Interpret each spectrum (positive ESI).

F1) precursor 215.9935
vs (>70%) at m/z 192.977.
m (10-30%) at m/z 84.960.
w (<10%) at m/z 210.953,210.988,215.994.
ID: Likely inorganic or metal-containing ion. (p = 0.80). RT = 34 s

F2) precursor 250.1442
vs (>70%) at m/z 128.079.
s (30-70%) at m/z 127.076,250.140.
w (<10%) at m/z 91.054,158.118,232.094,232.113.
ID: Ion formula probably C14H20NO3+. RT = 40 s

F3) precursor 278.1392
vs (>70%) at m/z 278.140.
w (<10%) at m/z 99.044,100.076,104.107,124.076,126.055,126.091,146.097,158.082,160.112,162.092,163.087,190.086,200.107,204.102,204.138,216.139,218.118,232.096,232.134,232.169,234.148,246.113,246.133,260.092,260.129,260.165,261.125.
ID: C15H20NO4+; most likely C15H19NO4 as [M+H]+. No structure assigned. (p = 0.85). RT = 40 s.
Peak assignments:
99.044 = C5H7O2+
100.076 = C5H10NO+
104.107 = C5H14NO+
124.076 = C7H10NO+
126.055 = C6H8NO2+
126.091 = C7H12NO+
146.097 = C10H12N+
158.082 = C7H12NO3+
160.112 = C11H14N+
162.092 = C10H12NO+
190.086 = C11H12NO2+ (loss of C4H8O2)
200.107 = C13H14NO+ (loss of C2H6O3)
204.102 = C12H14NO2+ (loss of C3H6O2)
204.138 = C13H18NO+ (loss of C2H2O3)
216.139 = C14H18NO+ (loss of CH2O3)
218.118 = C13H16NO2+ (loss of C2H4O2)
232.096 = C13H14NO3+ (loss of C2H6O)
232.134 = C14H18NO2+ (loss of CH2O2)
246.113 = C14H16NO3+ (loss of CH4O)
260.129 = C15H18NO3+ (loss of H2O)
278.140 = C15H20NO4+ (precursor)

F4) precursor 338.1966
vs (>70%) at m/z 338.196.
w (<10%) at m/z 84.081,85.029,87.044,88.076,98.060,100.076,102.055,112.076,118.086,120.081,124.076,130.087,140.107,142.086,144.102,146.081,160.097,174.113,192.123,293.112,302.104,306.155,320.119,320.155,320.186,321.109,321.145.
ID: Ion formula probably C18H28NO5+. Another ion of the same compound would help confirm this. (p = 0.71). RT = 41 s.
Peak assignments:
84.081 = C5H10N+
85.029 = C4H5O2+
87.044 = C4H7O2+
88.076 = C4H10NO+
98.060 = C5H8NO+
100.076 = C5H10NO+
102.055 = C4H8NO2+
112.076 = C6H10NO+
118.086 = C5H12NO2+
120.081 = C8H10N+
124.076 = C7H10NO+
130.087 = C6H12NO2+
140.107 = C8H14NO+
142.086 = C7H12NO2+
144.102 = C7H14NO2+
146.081 = C6H12NO3+
160.097 = C7H14NO3+
174.113 = C8H16NO3+
192.123 = C8H18NO4+
320.186 = C18H26NO4+ (loss of H2O)
338.196 = C18H28NO5+ (precursor)

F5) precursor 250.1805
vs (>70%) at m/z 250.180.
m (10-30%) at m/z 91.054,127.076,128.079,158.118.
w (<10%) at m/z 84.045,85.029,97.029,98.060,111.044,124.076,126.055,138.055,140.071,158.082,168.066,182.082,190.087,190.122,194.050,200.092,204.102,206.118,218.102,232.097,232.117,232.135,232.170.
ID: Ion formula probably C15H24NO2+. (p = 0.51). RT = 45 s.
Peak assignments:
85.029 = C4H5O2+
91.054 = C7H7+
98.060 = C5H8NO+
111.044 = C6H7O2+
124.076 = C7H10NO+
126.055 = C6H8NO2+
127.076 = C7H11O2+
138.055 = C7H8NO2+
158.118 = C8H16NO2+ (loss of C7H8)
190.122 = C12H16NO+ (loss of C3H8O)
206.118 = C12H16NO2+ (loss of C3H8)
250.180 = C15H24NO2+ (precursor)
Structure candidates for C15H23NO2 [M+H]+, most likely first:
6-(1-phenylpropan-2-ylamino)hexanoic acid, CC(Cc1ccccc1)NCCCCCC(=O)O 0.10
not listed 0.90

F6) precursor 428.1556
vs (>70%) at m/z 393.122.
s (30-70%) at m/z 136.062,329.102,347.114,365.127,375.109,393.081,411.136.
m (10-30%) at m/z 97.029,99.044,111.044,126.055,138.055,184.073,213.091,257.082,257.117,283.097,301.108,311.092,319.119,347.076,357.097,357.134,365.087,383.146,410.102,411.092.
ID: C19H26NO10+; most likely C19H22O10 as [M+NH4]+. No structure assigned. (p = 0.94). RT = 47 s.
Peak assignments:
97.029 = C5H5O2+
99.044 = C5H7O2+
111.044 = C6H7O2+
184.073 = C9H12O4+•
213.091 = C14H13O2+
257.117 = C16H17O3+
283.097 = C17H15O4+
301.108 = C17H17O5+
311.092 = C18H15O5+
329.102 = C18H17O6+ (loss of CH9NO4)
347.076 = C17H15O8+ (loss of C2H11NO2)
347.114 = C18H19O7+ (loss of CH7NO3)
357.097 = C19H17O7+ (loss of H9NO3)
365.087 = C17H17O9+ (loss of C2H9NO)
375.109 = C19H19O8+ (loss of 2 H2O + NH3)

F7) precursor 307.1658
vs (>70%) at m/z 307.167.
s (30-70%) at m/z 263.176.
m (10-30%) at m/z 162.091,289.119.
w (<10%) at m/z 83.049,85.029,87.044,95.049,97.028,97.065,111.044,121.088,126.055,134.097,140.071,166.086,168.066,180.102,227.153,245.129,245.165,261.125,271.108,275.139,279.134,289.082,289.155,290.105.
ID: Ion formula probably C16H23N2O4+. Another ion of the same compound would help confirm this. (p = 0.63). RT = 70 s.
Peak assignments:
85.029 = C4H5O2+
134.097 = C9H12N+
162.091 = C10H12NO+
180.102 = C10H14NO2+
245.129 = C14H17N2O2+ (loss of C2H6O2)
245.165 = C15H21N2O+ (loss of CH2O3)
263.176 = C15H23N2O2+ (loss of CO2)
275.139 = C15H19N2O3+ (loss of CH4O)
289.155 = C16H21N2O3+ (loss of H2O)
307.167 = C16H23N2O4+ (precursor)

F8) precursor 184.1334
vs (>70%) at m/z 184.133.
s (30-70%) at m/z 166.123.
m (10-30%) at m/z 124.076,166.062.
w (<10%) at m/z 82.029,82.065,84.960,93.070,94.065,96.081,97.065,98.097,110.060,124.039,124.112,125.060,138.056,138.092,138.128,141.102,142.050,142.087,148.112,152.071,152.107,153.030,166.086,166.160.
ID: C10H18NO2+; most likely C10H17NO2 as [M+H]+. No structure assigned. (p = 0.87). RT = 71 s.
Peak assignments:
82.029 = C4H4NO+
82.065 = C5H8N+
93.070 = C7H9+ (loss of C3H9NO2)
96.081 = C6H10N+ (loss of C4H8O2)
97.065 = C6H9O+ (loss of C4H9NO)
98.097 = C6H12N+ (loss of C4H6O2)
110.060 = C6H8NO+ (loss of C4H10O)
124.076 = C7H10NO+ (loss of C3H8O)
124.112 = C8H14N+ (loss of C2H4O2)
125.060 = C7H9O2+ (loss of C3H9N)
138.092 = C8H12NO+ (loss of C2H6O)
138.128 = C9H16N+ (loss of CH2O2)
142.087 = C7H12NO2+ (loss of C3H6)
148.112 = C10H14N+ (loss of 2 H2O)
152.107 = C9H14NO+ (loss of CH4O)
166.123 = C10H16NO+ (loss of H2O)
184.133 = C10H18NO2+ (precursor)

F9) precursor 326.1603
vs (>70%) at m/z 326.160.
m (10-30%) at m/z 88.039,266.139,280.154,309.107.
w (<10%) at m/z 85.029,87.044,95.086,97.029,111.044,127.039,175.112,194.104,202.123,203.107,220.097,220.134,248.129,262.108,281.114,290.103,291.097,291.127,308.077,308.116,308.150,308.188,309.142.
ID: Ion formula C16H24NO6+; adduct and structure open. (p = 0.91). RT = 79 s.
Peak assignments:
85.029 = C4H5O2+
87.044 = C4H7O2+
88.039 = C3H6NO2+
95.086 = C7H11+
97.029 = C5H5O2+
111.044 = C6H7O2+
127.039 = C6H7O3+
175.112 = C12H15O+
202.123 = C13H16NO+
203.107 = C13H15O2+
220.097 = C12H14NO3+
220.134 = C13H18NO2+
248.129 = C14H18NO3+ (loss of C2H6O3)
262.108 = C14H16NO4+ (loss of C2H8O2)
266.139 = C14H20NO4+ (loss of C2H4O2)
280.154 = C15H22NO4+ (loss of CH2O2)
308.150 = C16H22NO5+ (loss of H2O)
326.160 = C16H24NO6+ (precursor)

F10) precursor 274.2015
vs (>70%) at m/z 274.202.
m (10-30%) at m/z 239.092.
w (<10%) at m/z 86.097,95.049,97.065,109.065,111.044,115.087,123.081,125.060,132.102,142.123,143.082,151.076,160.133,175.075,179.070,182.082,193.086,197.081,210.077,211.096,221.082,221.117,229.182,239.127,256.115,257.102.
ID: Ion formula probably C14H28NO4+. This spectrum alone may not be enough to confirm it. RT = 143 s

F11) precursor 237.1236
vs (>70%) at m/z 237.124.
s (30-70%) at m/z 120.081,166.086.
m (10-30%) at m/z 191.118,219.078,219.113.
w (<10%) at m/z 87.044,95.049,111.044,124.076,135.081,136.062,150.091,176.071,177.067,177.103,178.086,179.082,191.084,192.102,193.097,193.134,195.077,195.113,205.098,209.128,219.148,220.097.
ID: Tentatively Ala-phe, CC(N)C(=O)NC(Cc1ccccc1)C(=O)O or a related isomer (C12H16N2O3, [M+H]+). (p = 0.55). RT = 148 s.
Peak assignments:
87.044 = C4H7O2+
95.049 = C6H7O+
111.044 = C6H7O2+
120.081 = C8H10N+
124.076 = C7H10NO+
135.081 = C9H11O+
150.091 = C9H12NO+ (loss of C3H5NO2)
166.086 = C9H12NO2+ (loss of C3H5NO)
176.071 = C10H10NO2+ (loss of C2H7NO)
177.103 = C10H13N2O+ (loss of C2H4O2)
178.086 = C10H12NO2+ (loss of C2H5NO)
179.082 = C9H11N2O2+ (loss of C3H6O)
191.118 = C11H15N2O+ (loss of CH2O2)
192.102 = C11H14NO2+ (loss of CH3NO)
193.097 = C10H13N2O2+ (loss of C2H4O)
193.134 = C11H17N2O+ (loss of CO2)
195.077 = C9H11N2O3+ (loss of C3H6)
195.113 = C10H15N2O2+ (loss of C2H2O)
205.098 = C11H13N2O2+ (loss of CH4O)
209.128 = C11H17N2O2+ (loss of CO)
219.113 = C12H15N2O2+ (loss of H2O)
220.097 = C12H14NO3+ (loss of NH3)
237.124 = C12H17N2O3+ (precursor)

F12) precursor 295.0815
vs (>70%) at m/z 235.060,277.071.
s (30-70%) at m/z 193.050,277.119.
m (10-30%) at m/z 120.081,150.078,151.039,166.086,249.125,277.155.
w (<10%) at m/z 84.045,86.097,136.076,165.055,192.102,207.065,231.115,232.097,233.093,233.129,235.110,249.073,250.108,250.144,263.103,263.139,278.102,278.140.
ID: Mass differences fit H2O to 277.071, C2H4O2 to 235.060. Low-mass fragments fit 150.078 C6H8N5+, 136.076 C8H10NO+, 120.081 C8H10N+, 86.097 C5H12N+. RT = 155 s

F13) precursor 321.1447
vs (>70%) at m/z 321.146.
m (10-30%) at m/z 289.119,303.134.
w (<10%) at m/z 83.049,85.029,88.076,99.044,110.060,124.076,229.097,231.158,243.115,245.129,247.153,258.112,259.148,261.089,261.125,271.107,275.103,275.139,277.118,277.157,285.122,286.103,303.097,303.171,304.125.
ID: Ion formula C16H21N2O5+; adduct and structure open. This scan alone may not settle the call. (p = 0.97). RT = 159 s.
Peak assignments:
83.049 = C5H7O+
85.029 = C4H5O2+
88.076 = C4H10NO+
99.044 = C5H7O2+
110.060 = C6H8NO+
124.076 = C7H10NO+
229.097 = C13H13N2O2+ (loss of C3H8O3)
245.129 = C14H17N2O2+ (loss of C2H4O3)
271.107 = C15H15N2O3+ (loss of CH6O2)
275.103 = C14H15N2O4+ (loss of C2H6O)
275.139 = C15H19N2O3+ (loss of CH2O2)
277.118 = C14H17N2O4+ (loss of C2H4O)
289.119 = C15H17N2O4+ (loss of CH4O)
303.134 = C16H19N2O4+ (loss of H2O)
321.146 = C16H21N2O5+ (precursor)

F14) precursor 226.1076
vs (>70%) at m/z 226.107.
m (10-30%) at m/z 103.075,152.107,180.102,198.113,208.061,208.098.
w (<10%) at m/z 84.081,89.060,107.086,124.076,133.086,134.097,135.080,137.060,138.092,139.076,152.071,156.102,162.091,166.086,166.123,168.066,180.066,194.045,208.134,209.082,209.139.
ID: C11H16NO4+; most likely C11H15NO4 as [M+H]+. No structure assigned. (p = 0.85). RT = 161 s.
Peak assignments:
84.081 = C5H10N+
89.060 = C4H9O2+
103.075 = C5H11O2+
107.086 = C8H11+
124.076 = C7H10NO+
134.097 = C9H12N+ (loss of C2H4O4)
135.080 = C9H11O+ (loss of C2H5NO3)
137.060 = C8H9O2+ (loss of C3H7NO2)
138.092 = C8H12NO+ (loss of C3H4O3)
139.076 = C8H11O2+ (loss of C3H5NO2)
152.071 = C8H10NO2+ (loss of C3H6O2)
152.107 = C9H14NO+ (loss of C2H2O3)
156.102 = C8H14NO2+ (loss of C3H2O2)
162.091 = C10H12NO+ (loss of CH2O2 + H2O)
166.086 = C9H12NO2+ (loss of C2H4O2)
168.066 = C8H10NO3+ (loss of C3H6O)
180.066 = C9H10NO3+ (loss of C2H6O)
180.102 = C10H14NO2+ (loss of CH2O2)
198.113 = C10H16NO3+ (loss of CO)
208.098 = C11H14NO3+ (loss of H2O)
209.082 = C11H13O4+ (loss of NH3)
226.107 = C11H16NO4+ (precursor)

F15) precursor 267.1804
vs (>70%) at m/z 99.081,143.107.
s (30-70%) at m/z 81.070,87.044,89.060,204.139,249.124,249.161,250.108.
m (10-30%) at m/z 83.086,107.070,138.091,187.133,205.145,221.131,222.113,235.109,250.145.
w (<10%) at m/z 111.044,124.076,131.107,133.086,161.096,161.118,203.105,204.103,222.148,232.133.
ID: Formula candidates: C12H27O6+ 0.26. Low-mass fragments fit 161.118 C8H17O3+, 138.091 C8H12NO+, 131.107 C7H15O2+, 124.076 C7H10NO+, 107.070 C4H11O3+, 89.060 C4H9O2+. Possible markers: 89.060 (polyethylene glycol unit). RT = 216 s

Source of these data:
Source given for the study: Ocean Environmental Samples
Mass spectrometer: Q Exactive
Run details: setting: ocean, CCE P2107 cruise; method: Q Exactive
Data set: 220420 CCEP2107JA EnvMetabOrbi
Tags: Ocean
Repository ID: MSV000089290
